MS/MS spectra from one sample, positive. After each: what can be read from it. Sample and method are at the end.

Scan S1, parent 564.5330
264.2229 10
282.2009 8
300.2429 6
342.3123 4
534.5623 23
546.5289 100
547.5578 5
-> Best ion formula, uncertain: C36H70NO3+. RT 2834 s.

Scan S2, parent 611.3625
443.1762 14 C28H28O3P+
499.2382 100 C32H36O3P+
555.3013 18 C36H44O3P+ (loss of C4H8)
-> Best ion formula, uncertain: C40H52O3P+. Class: Benzene and substituted derivatives. RT 2845 s.
Candidates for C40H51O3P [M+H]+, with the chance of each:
- CC(C)(C)c1ccc(OP(Oc2ccc(-c3ccccc3)cc2)Oc2ccc(C(C)(C)C)cc2C(C)(C)C)c(C(C)(C)C)c1 (in silico): 0.10
- other: 0.90

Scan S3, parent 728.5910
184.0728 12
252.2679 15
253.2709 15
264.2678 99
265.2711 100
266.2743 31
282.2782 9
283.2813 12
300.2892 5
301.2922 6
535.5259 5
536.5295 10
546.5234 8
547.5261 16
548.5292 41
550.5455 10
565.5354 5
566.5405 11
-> Mass differences fit C6H10O5 to 566.5405, C6H12O6 to 548.5292. RT 2839 s.

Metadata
Sample origin: Mus musculus
Acquired on: LTQ Orbitrap Velos
Sample: time: 4 days; material: brain cortex; method: LC-MS/MS lipidomics, positive mode, C18 150 mm; treatment: wild-type West Nile virus; strain: C57BL/6J; extract: MPLEx chloroform/methanol, lipid phase
Title: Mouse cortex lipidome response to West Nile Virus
